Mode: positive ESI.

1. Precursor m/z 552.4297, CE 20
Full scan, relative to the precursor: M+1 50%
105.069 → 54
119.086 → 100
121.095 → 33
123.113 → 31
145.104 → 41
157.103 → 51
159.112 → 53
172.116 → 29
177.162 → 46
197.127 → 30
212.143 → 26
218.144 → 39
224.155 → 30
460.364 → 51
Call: By mass alone: 119.086 C9H11+. No formula scored well. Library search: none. Retention 327 s.

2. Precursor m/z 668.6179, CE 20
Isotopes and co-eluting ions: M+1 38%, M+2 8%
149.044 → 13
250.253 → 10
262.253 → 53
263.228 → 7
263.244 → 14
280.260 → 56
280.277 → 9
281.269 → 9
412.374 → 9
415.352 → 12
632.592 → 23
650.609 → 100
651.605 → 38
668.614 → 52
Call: A weak lead: Cer 41:1;O4, C41H81NO5, [M+H]+. Confidence 0.64. Retention 328 s.
Peaks:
  668.614 C41H82NO5+ (precursor)
  650.609 C41H80NO4+
  262.253 C18H32N+
  250.253 C17H32N+
  149.044 C5H9O5+

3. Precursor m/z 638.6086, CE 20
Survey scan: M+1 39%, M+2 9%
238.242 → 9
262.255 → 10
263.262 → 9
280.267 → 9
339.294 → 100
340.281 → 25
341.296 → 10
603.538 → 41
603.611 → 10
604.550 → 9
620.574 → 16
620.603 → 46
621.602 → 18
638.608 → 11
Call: Ion formula probably C40H80NO4+. Retention 328 s.

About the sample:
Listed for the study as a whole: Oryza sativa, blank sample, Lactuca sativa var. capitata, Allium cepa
MS platform: Waters Xevo G2 Q-Tof
Sample metadata: organism: Cichorium intybus; growth med: soil (promix and vermiculite); cultivar: Trevino
Project: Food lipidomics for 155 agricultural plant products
